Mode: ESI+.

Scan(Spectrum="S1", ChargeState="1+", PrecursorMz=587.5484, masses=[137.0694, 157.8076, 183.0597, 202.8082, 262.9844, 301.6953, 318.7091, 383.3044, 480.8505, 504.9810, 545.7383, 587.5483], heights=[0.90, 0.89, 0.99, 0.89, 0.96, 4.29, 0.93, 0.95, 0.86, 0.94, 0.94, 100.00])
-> Composition C36H72N2NaO2+; not identified further. This ion alone may not settle the call. RT 13.4 min.

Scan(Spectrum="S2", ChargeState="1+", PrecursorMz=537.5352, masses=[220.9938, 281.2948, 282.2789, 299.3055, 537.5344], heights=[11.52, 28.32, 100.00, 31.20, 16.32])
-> Composition C34H69N2O2+; not identified further. RT 13.5 min.

Scan(Spectrum="S3", ChargeState="1+", PrecursorMz=565.5665, masses=[215.1394, 215.1528, 281.2952, 282.2791, 299.3058, 301.6851, 309.3263, 310.3104, 326.8637, 327.3363, 523.6658, 565.5659], heights=[68.12, 14.29, 33.54, 100.00, 22.97, 9.00, 28.49, 94.73, 3.59, 29.81, 3.12, 31.23], annotation=["", "", "C18H37N2+", "C18H36NO+", "C18H39N2O+", "", "C20H41N2+", "C20H40NO+", "", "", "", "C36H73N2O2+ precursor"])
-> [M+H]+ of C36H72N2O2; a weak lead is N-[2-(hexadecanoylamino)ethyl]octadecanamide, CCCCCCCCCCCCCCCCCC(=O)NCCNC(=O)CCCCCCCCCCCCCCC or something close to it. RT 13.6 min.
Chance of each structure for C36H72N2O2 [M+H]+: 0.62 N-[2-(hexadecanoylamino)ethyl]octadecanamide, CCCCCCCCCCCCCCCCCC(=O)NCCNC(=O)CCCCCCCCCCCCCCC; 0.38 not listed

Scan(Spectrum="S4", ChargeState="1+", PrecursorMz=338.3414, masses=[55.0550, 57.0706, 67.0549, 69.0706, 71.0862, 81.0705, 83.0861, 85.1018, 86.0606, 93.0704, 95.0860, 97.0652, 97.1016, 100.0761, 107.0859, 109.1015, 111.0807, 111.1171, 114.0916, 121.1013, 123.1170, 125.0963, 125.1326, 128.1071, 135.1168, 137.1325, 139.1117, 142.1227, 149.1325, 156.1382, 163.1482, 170.1539, 177.1638, 303.3044, 321.3150, 338.3414], heights=[7.65, 16.93, 5.67, 22.35, 13.29, 15.34, 27.15, 7.78, 4.12, 4.57, 15.52, 6.85, 27.81, 8.97, 6.02, 12.21, 8.12, 14.37, 9.54, 10.61, 6.16, 5.15, 4.64, 6.41, 12.26, 3.40, 5.22, 4.18, 9.89, 2.80, 5.36, 3.07, 3.41, 19.58, 28.76, 100.00], annotation=["C4H7+", "C4H9+", "C5H7+", "C5H9+", "C5H11+", "C6H9+", "C6H11+", "C6H13+", "C4H8NO+", "C7H9+", "C7H11+", "C6H9O+", "C7H13+", "C5H10NO+", "C8H11+", "C8H13+", "C7H11O+", "C8H15+", "C6H12NO+", "C9H13+", "C9H15+", "C8H13O+", "C9H17+", "C7H14NO+", "C10H15+", "C10H17+", "C9H15O+ (loss of C13H29N)", "C8H16NO+ (loss of C14H28)", "C11H17+ (loss of C11H27NO)", "C9H18NO+ (loss of C13H26)", "C12H19+ (loss of C10H25NO)", "C10H20NO+ (loss of C12H24)", "C13H21+ (loss of C9H23NO)", "", "C22H41O+ (loss of NH3)", "C22H44NO+ precursor"])
-> C22H44NO+; most likely C22H43NO as [M+H]+. No structure assigned. RT 13.6 min.

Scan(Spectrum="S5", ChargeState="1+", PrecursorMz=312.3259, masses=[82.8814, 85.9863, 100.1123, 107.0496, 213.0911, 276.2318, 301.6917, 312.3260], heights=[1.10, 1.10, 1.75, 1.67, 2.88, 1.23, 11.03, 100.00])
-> Unassigned. RT 13.6 min.

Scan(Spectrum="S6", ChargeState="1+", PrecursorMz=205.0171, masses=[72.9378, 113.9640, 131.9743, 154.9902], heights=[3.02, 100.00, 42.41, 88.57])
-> Probably not a sample metabolite as such: iron adduct ion, FeC7H9N4+. RT 13.6 min.

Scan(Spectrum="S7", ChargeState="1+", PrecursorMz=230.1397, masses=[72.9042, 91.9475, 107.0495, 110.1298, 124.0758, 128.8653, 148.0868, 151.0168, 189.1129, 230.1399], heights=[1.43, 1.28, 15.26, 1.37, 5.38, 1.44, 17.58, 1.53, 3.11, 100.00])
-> Unknown. RT 13.7 min.

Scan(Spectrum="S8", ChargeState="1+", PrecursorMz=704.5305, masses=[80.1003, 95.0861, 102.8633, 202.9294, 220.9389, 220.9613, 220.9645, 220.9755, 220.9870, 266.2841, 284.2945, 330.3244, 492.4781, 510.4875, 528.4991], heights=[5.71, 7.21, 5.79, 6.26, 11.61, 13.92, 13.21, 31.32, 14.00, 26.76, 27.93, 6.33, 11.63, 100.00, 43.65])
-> Composition C38H74NO10+; not identified further. RT 13.8 min.

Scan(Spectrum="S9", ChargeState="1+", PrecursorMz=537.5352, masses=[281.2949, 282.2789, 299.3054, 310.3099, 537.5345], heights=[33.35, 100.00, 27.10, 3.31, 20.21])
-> Composition C34H69N2O2+; not identified further. RT 13.8 min.

Scan(Spectrum="S10", ChargeState="1+", PrecursorMz=310.3097, masses=[57.0706, 69.0706, 71.0864, 72.0449, 81.0703, 83.0861, 97.1014, 100.0763, 100.9273, 109.1199, 118.0893, 121.1014, 128.1069, 135.1169, 142.0463, 155.0320, 156.1381, 228.2321, 269.1475, 275.2726, 292.2674, 293.2841, 301.6823, 301.7039, 310.3101], heights=[4.34, 8.22, 4.51, 13.95, 4.60, 9.67, 5.76, 3.00, 3.44, 3.11, 2.84, 4.46, 4.86, 4.53, 2.87, 3.25, 4.10, 6.27, 4.02, 5.84, 4.02, 5.23, 10.60, 15.33, 100.00], annotation=["C4H9+", "C5H9+", "C5H11+", "C3H6NO+", "C6H9+", "C6H11+", "C7H13+", "C5H10NO+", "", "", "", "C9H13+ (loss of C11H27NO)", "C7H14NO+ (loss of C13H26)", "C10H15+ (loss of C10H25NO)", "", "", "C9H18NO+ (loss of C11H22)", "C14H30NO+ (loss of C6H10)", "", "", "", "C20H37O+ (loss of NH3)", "", "", "C20H40NO+ precursor"])
-> Composition C20H40NO+; not identified further. Possibly formed in the source. RT 13.8 min.

Scan(Spectrum="S11", ChargeState="1+", PrecursorMz=366.3728, masses=[102.0916, 284.2947, 301.6877, 366.3729], heights=[2.27, 63.67, 5.51, 100.00], annotation=["", "C18H38NO+ (loss of C6H10)", "", "C24H48NO+ precursor"])
-> [M+H]+ of C24H47NO; probably N-cyclohexyloctadecanamide, CCCCCCCCCCCCCCCCCC(=O)NC1CCCCC1 or a near isomer. RT 13.9 min.
Chance of each structure for C24H47NO [M+H]+: 0.75 N-cyclohexyloctadecanamide, CCCCCCCCCCCCCCCCCC(=O)NC1CCCCC1; 0.25 not listed

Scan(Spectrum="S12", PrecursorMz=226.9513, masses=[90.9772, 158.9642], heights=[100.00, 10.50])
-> Likely inorganic or metal-containing ion. RT 13.9 min.

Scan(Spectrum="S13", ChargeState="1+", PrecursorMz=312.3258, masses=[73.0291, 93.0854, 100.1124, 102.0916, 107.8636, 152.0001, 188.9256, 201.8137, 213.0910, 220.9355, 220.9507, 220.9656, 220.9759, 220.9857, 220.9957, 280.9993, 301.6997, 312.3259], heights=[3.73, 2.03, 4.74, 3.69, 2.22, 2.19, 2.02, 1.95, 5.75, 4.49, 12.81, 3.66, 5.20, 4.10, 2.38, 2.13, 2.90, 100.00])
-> Tentative composition C20H42NO+. This scan alone may not settle the call. RT 14.0 min.

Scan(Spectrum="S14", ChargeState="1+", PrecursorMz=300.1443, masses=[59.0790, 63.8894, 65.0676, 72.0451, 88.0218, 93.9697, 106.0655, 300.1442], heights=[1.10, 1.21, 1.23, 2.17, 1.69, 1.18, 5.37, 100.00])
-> No confident match or formula. RT 14.1 min.

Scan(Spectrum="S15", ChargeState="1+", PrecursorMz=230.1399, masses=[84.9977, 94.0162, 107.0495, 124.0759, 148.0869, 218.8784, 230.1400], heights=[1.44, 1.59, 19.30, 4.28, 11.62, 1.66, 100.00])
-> Unassigned. RT 14.1 min.

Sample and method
Instrument: Q-Exactive HF
Preparation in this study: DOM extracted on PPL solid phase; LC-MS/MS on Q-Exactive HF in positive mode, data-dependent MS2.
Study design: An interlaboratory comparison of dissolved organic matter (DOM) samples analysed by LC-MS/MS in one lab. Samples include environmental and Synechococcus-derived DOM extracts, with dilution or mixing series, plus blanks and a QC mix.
Sample: method: Q-Exactive HF, positive mode, MS2; run type: pooled QC
Data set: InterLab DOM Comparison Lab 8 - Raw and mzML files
